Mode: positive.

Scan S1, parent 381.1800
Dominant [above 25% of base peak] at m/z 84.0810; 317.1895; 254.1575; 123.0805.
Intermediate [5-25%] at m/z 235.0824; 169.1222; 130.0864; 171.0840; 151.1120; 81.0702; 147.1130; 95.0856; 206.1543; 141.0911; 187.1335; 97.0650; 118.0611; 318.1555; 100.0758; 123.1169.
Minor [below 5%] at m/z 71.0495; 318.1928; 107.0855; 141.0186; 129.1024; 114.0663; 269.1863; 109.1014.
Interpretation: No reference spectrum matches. No confident formula. Low-mass fragments fit 151.1120 C10H15O+, 147.1130 C6H15N2O2+, 123.1169 C9H15+, 97.0650 C6H9O+, 95.0856 C7H11+, 84.0810 C5H10N+, 81.0702 C6H9+. Possible markers: 84.0810 (lysine or pipecolate immonium). Eluted at 1.7 min.

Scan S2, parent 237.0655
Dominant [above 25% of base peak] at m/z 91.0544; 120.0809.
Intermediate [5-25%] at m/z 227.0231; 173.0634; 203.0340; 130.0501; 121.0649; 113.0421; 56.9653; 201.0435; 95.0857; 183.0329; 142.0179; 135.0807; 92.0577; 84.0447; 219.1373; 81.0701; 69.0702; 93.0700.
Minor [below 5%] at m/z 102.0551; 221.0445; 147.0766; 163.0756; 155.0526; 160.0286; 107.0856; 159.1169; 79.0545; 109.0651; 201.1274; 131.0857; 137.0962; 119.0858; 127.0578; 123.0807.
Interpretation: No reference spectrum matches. No confident formula. Low-mass fragments fit 130.0501 C5H8NO3+, 91.0544 C7H7+, 84.0447 C4H6NO+, 81.0701 C6H9+, 69.0702 C5H9+. Possible markers: 91.0544 (benzyl or tropylium). Eluted at 1.8 min.

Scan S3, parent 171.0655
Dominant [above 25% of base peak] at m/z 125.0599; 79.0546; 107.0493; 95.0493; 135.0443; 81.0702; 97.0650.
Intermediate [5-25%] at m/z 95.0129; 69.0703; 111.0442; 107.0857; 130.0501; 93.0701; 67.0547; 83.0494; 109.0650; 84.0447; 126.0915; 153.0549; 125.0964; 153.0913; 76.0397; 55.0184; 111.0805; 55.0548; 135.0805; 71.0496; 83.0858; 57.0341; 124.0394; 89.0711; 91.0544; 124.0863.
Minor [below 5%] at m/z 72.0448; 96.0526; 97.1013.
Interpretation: Likely formula C8H10O4 ([M+H]+, ion C8H11O4+). Eluted at 1.8 min.
Peaks:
153.0549 C8H9O3+ (loss of H2O)
135.0443 C8H7O2+ (loss of 2 H2O)
125.0599 C7H9O2+ (loss of CH2O2)
111.0442 C6H7O2+ (loss of C2H4O2)
109.0650 C7H9O+ (loss of CH2O3)
107.0493 C7H7O+ (loss of CH2O2 + H2O)
97.0650 C6H9O+ (loss of C2H2O3)
95.0493 C6H7O+ (loss of C2H4O3)
95.0129 C5H3O2+ (loss of C3H8O2)
93.0701 C7H9+ (loss of CH2O4)
91.0544 C7H7+ (loss of CH4O4)
83.0858 C6H11+ (loss of C2O4)
83.0494 C5H7O+ (loss of C3H4O3)
81.0702 C6H9+ (loss of C2H2O4)
79.0546 C6H7+ (loss of C2H4O4)
71.0496 C4H7O+ (loss of C4H4O3)
69.0703 C5H9+ (loss of C3H2O4)
67.0547 C5H7+ (loss of C3H4O4)
57.0341 C3H5O+ (loss of C5H6O3)
55.0548 C4H7+ (loss of C4H4O4)
55.0184 C3H3O+ (loss of C5H8O3)

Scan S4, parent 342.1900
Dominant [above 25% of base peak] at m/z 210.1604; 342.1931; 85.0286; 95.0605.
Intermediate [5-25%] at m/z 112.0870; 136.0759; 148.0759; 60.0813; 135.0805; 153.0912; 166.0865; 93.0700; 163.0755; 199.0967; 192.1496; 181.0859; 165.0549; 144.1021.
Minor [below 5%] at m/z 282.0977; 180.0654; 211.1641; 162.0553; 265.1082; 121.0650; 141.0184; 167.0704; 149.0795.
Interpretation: Best ion formula, uncertain: C17H28NO6+. This scan alone may not settle the call. Eluted at 1.8 min.
Peaks:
342.1931 precursor
265.1082 C14H17O5+ (loss of C3H11NO)
199.0967 C10H15O4+ (loss of C7H13NO2)
181.0859 C10H13O3+ (loss of C7H15NO3)
180.0654 C9H10NO3+ (loss of C8H18O3)
166.0865 C9H12NO2+ (loss of C8H16O4)
165.0549 C9H9O3+ (loss of C8H19NO3)
163.0755 C10H11O2+ (loss of C7H17NO4)
162.0553 C9H8NO2+ (loss of C8H20O4)
153.0912 C9H13O2+ (loss of C8H15NO4)
148.0759 C9H10NO+ (loss of C8H18O5)
144.1021 C7H14NO2+ (loss of C10H14O4)
136.0759 C8H10NO+
135.0805 C9H11O+
93.0700 C7H9+
85.0286 C4H5O2+
60.0813 C3H10N+

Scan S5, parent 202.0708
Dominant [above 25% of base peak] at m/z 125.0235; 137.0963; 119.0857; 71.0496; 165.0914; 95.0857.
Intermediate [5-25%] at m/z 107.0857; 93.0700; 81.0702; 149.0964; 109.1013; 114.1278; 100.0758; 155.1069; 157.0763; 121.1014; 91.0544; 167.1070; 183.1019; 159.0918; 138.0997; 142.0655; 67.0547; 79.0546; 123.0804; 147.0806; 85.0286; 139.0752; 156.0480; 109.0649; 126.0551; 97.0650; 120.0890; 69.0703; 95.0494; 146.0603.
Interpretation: Likely formula C8H8O5 ([M+NH4]+, ion C8H12NO5+). Eluted at 1.8 min.

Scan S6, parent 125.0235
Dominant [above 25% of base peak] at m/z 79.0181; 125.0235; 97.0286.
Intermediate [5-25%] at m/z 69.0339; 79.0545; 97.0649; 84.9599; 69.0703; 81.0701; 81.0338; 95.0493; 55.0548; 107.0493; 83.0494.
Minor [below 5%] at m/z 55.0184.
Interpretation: Likely formula C6H4O3 ([M+H]+, ion C6H5O3+). Eluted at 1.8 min.
Peaks:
125.0235 precursor
97.0286 C5H5O2+ (loss of CO)
81.0338 C5H5O+ (loss of CO2)
79.0181 C5H3O+ (loss of CH2O2)
69.0339 C4H5O+ (loss of C2O2)
Candidates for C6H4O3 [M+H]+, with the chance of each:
2,5-Furandicarboxaldehyde, O=Cc1ccc(C=O)o1: 0.03
6-oxopyran-3-carbaldehyde, O=Cc1ccc(=O)oc1: 0.03
2-(5-oxofuran-2-ylidene)acetaldehyde, O=CC=C1C=CC(=O)O1: 0.03
7,8-dioxabicyclo[4.2.0]octa-1,3,5-trien-2-ol, Oc1cccc2ooc12: 0.03
none of these: 0.88

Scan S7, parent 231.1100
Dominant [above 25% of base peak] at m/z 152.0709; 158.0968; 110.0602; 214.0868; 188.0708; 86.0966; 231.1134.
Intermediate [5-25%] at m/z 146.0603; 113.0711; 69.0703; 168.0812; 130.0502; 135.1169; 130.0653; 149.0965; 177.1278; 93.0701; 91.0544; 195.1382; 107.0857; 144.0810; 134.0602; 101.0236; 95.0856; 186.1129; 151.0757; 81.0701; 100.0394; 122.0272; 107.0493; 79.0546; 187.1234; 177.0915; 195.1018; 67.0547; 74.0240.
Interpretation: Likely formula C13H14N2O2 ([M+H]+, ion C13H15N2O2+). Eluted at 1.9 min.
Peaks:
231.1134 precursor
214.0868 C13H12NO2+ (loss of NH3)
188.0708 C11H10NO2+ (loss of C2H5N)
187.1234 C12H15N2+ (loss of CO2)
177.0915 C11H13O2+ (loss of C2H2N2)
168.0812 C12H10N+ (loss of CH5NO2)
158.0968 C11H12N+ (loss of C2H3NO2)
152.0709 C8H10NO2+ (loss of C5H5N)
151.0757 C9H11O2+ (loss of C4H4N2)
149.0965 C10H13O+ (loss of C3H2N2O)
146.0603 C9H8NO+ (loss of C4H7NO)
144.0810 C10H10N+ (loss of C3H5NO2)
135.1169 C10H15+ (loss of C3N2O2)
134.0602 C8H8NO+ (loss of C5H7NO)
130.0653 C9H8N+ (loss of C4H7NO2)
113.0711 C5H9N2O+ (loss of C8H6O)
110.0602 C6H8NO+ (loss of C7H7NO)
107.0857 C8H11+ (loss of C5H4N2O2)
107.0493 C7H7O+ (loss of C6H8N2O)
100.0394 C4H6NO2+ (loss of C9H9N)
95.0856 C7H11+ (loss of C6H4N2O2)
93.0701 C7H9+ (loss of C6H6N2O2)
91.0544 C7H7+ (loss of C6H8N2O2)
81.0701 C6H9+ (loss of C7H6N2O2)
79.0546 C6H7+ (loss of C7H8N2O2)
74.0240 C2H4NO2+ (loss of C11H11N)
69.0703 C5H9+ (loss of C8H6N2O2)
67.0547 C5H7+ (loss of C8H8N2O2)

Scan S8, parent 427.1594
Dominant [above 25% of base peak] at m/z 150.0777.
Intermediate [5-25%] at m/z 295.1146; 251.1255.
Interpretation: Ion formula C18H28NaO10+; adduct and structure open. This ion alone may not settle the call. Some main peaks are unassigned, so the spectrum may be mixed. Eluted at 1.9 min.

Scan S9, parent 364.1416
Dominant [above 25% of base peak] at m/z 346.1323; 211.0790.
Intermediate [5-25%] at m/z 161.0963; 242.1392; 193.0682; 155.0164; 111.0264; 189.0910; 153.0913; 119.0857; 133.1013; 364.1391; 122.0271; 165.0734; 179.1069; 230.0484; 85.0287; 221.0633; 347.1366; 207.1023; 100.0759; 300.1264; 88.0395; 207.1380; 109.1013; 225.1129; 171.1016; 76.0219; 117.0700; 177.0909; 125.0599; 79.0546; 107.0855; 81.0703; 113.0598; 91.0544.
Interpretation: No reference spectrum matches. Candidate ion formulas, none certain: C15H26NO7S+, score 0.55. If right, neutral C15H25NO7S, [M+H]+. Assuming C15H26NO7S+: fragment formulas: 346.1323 C15H24NO6S+, 300.1264 C14H22NO4S+, 242.1392 C12H20NO4+, 230.0484 C9H12NO4S+, 225.1129 C12H17O4+, 221.0633 C12H13O2S+, 211.0790 C11H15O2S+, 207.1380 C13H19O2+, 207.1023 C12H15O3+, 193.0682 C11H13OS+, 189.0910 C12H13O2+, 179.1069 C11H15O2+, 177.0909 C11H13O2+, 171.1016 C9H15O3+, 165.0734 C10H13S+, 161.0963 C11H13O+, 155.0164 C7H7O2S+, 153.0913 C9H13O2+, 133.1013 C10H13+, 125.0599 C7H9O2+, 122.0271 C3H8NO2S+, 119.0857 C9H11+, 117.0700 C9H9+, 113.0598 C6H9O2+, 111.0264 C6H7S+, 109.1013 C8H13+, 107.0855 C8H11+, 100.0759 C5H10NO+, 91.0544 C7H7+, 88.0395 C3H6NO2+, 85.0287 C4H5O2+, 81.0703 C6H9+, 79.0546 C6H7+, 76.0219 C2H6NS+. Neutral losses: H2O to 346.1323. Eluted at 1.9 min.

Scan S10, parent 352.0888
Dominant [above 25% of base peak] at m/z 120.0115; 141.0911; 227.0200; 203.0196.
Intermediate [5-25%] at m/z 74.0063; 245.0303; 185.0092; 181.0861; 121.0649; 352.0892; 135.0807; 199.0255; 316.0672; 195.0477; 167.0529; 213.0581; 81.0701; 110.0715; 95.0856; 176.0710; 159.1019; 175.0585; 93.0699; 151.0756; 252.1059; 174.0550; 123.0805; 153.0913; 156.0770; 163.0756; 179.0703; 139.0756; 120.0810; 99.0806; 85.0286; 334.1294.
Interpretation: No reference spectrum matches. Candidate ion formulas, none certain: C13H22NO6S2+, score 0.84. Assuming C13H22NO6S2+: peaks explained: 316.0672 C13H18NO4S2+, 252.1059 C13H18NO2S+, 245.0303 C10H13O3S2+, 227.0200 C10H11O2S2+, 213.0581 C10H13O3S+, 203.0196 C8H11O2S2+, 199.0255 C9H11OS2+, 195.0477 C10H11O2S+, 181.0861 C10H13O3+, 179.0703 C10H11O3+, 176.0710 C10H10NO2+, 175.0585 C11H11S+, 174.0550 C10H8NO2+, 167.0529 C9H11OS+, 163.0756 C10H11O2+, 159.1019 C8H15O3+, 153.0913 C9H13O2+, 151.0756 C9H11O2+, 141.0911 C8H13O2+, 139.0756 C8H11O2+, 135.0807 C9H11O+, 123.0805 C8H11O+, 121.0649 C8H9O+, 120.0810 C8H10N+, 120.0115 C3H6NO2S+, 99.0806 C6H11O+, 95.0856 C7H11+, 93.0699 C7H9+, 85.0286 C4H5O2+, 81.0701 C6H9+, 74.0063 C2H4NS+. Neutral losses: 2 H2O to 316.0672. Eluted at 1.9 min.

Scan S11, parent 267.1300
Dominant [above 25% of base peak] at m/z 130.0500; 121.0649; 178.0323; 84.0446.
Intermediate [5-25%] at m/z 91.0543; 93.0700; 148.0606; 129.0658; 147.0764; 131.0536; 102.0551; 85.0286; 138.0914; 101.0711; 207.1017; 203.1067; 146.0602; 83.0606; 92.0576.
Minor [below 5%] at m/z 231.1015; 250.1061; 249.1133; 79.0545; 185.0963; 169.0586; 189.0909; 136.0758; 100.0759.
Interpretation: Likely formula C11H20N2O4 ([M+Na]+, ion C11H20N2NaO4+). Likely class: Carboxylic acids and derivatives. This scan alone may not settle the call. Eluted at 2.0 min.
Peaks:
250.1061 C11H17NNaO4+ (loss of NH3)
148.0606 C5H10NO4+ (loss of C6H10NNa)
147.0764 C5H11N2O3+ (loss of C6H9NaO)
146.0602 C9H8NO+ (loss of C2H12NNaO3)
138.0914 C8H12NO+ (loss of C3H8NNaO3)
130.0500 C5H8NO3+ (loss of C6H12NNaO)
129.0658 C5H9N2O2+ (loss of C6H11NaO2)
121.0649 C8H9O+ (loss of C3H11N2NaO3)
102.0551 C4H8NO2+ (loss of C7H12NNaO2)
101.0711 C4H9N2O+ (loss of C7H11NaO3)
93.0700 C7H9+ (loss of C4H11N2NaO4)
91.0543 C7H7+ (loss of C4H13N2NaO4)
85.0286 C4H5O2+ (loss of C7H15N2NaO2)
84.0446 C4H6NO+ (loss of C7H14NNaO3)
83.0606 C4H7N2+ (loss of C7H13NaO4)
79.0545 C6H7+ (loss of C5H13N2NaO4)
Candidates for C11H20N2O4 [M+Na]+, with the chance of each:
hexanoylglutamine, CCCCCC(=O)NC(CCC(N)=O)C(=O)O: 0.09
isocaproylglutamine, CC(C)CCC(=O)NC(CCC(N)=O)C(=O)O: 0.04
none of these: 0.87

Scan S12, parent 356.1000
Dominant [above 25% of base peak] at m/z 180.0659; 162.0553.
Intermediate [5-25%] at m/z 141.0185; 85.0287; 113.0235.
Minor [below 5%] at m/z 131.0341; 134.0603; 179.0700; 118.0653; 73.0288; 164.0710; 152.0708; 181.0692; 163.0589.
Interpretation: Likely formula C15H17NO9 ([M+H]+, ion C15H18NO9+). Likely class: Organooxygen compounds. Eluted at 2.0 min.
Peaks:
180.0659 C9H10NO3+ (loss of C6H8O6)
162.0553 C9H8NO2+ (loss of C6H10O7)
141.0185 C6H5O4+
134.0603 C8H8NO+
131.0341 C5H7O4+
113.0235 C5H5O3+
85.0287 C4H5O2+

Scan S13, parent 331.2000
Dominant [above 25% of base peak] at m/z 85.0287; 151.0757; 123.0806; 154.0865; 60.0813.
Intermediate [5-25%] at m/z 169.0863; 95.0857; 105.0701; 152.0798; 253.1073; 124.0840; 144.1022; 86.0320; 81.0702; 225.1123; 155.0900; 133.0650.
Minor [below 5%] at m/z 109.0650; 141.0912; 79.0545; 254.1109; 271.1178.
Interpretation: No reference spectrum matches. No confident formula. Low-mass fragments fit 154.0865 C8H12NO2+, 144.1022 C7H14NO2+, 123.0806 C8H11O+, 105.0701 C8H9+, 95.0857 C7H11+, 85.0287 C4H5O2+, 81.0702 C6H9+, 60.0813 C3H10N+. Possible markers: 85.0287 (the acylcarnitine marker). Eluted at 2.0 min.

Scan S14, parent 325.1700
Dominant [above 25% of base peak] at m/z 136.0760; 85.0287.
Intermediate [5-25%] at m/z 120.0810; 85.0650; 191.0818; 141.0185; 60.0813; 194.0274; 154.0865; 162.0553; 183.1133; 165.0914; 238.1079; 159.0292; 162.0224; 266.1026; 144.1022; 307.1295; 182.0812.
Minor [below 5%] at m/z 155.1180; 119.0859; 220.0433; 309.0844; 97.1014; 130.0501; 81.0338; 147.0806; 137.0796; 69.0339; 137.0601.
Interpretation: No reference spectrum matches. No confident formula. Low-mass fragments fit 154.0865 C8H12NO2+, 144.1022 C7H14NO2+, 136.0760 C8H10NO+, 120.0810 C8H10N+, 85.0650 C5H9O+, 85.0287 C4H5O2+, 60.0813 C3H10N+. Possible markers: 136.0760 (tyrosine immonium), 120.0810 (phenylalanine immonium), 85.0287 (the acylcarnitine marker). Eluted at 2.0 min.

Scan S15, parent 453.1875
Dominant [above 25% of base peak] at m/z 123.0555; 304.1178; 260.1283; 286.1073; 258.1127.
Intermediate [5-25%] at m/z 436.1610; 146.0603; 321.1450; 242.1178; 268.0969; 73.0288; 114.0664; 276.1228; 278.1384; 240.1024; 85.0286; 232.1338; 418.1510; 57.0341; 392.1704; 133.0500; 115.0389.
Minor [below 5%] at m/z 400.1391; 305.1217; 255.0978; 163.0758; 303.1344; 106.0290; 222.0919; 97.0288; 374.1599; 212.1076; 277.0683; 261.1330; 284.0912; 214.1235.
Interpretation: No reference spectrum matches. Candidate ion formulas, none certain: C21H29N2O9+, score 0.65; C22H33N2O4S2+, score 0.28. Assuming C21H29N2O9+: peaks explained: 436.1610 C21H26NO9+, 418.1510 C21H24NO8+, 400.1391 C21H22NO7+, 392.1704 C20H26NO7+, 374.1599 C20H24NO6+, 321.1450 C16H21N2O5+, 304.1178 C16H18NO5+, 303.1344 C16H19N2O4+, 286.1073 C16H16NO4+, 278.1384 C15H20NO4+, 276.1228 C15H18NO4+, 260.1283 C15H18NO3+, 258.1127 C15H16NO3+, 255.0978 C11H15N2O5+, 242.1178 C15H16NO2+, 240.1024 C15H14NO2+, 232.1338 C14H18NO2+, 222.0919 C15H12NO+, 163.0758 C10H11O2+, 146.0603 C9H8NO+, 133.0500 C5H9O4+, 123.0555 C6H7N2O+, 115.0389 C5H7O3+, 106.0290 C6H4NO+, 97.0288 C5H5O2+, 85.0286 C4H5O2+, 73.0288 C3H5O2+, 57.0341 C3H5O+. Neutral losses: NH3 to 436.1610, C5H8O4 to 321.1450. Eluted at 2.0 min.

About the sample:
Organism: Homo sapiens
MS platform: Q Exactive
Preparation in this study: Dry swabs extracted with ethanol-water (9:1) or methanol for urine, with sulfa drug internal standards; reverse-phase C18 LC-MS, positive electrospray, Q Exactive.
Clinical group: healthy
Method: C18 positive ESI, Q Exactive
Material: urine
Extract: methanol
Dataset: Amerindians UrbanizationGradient
Repository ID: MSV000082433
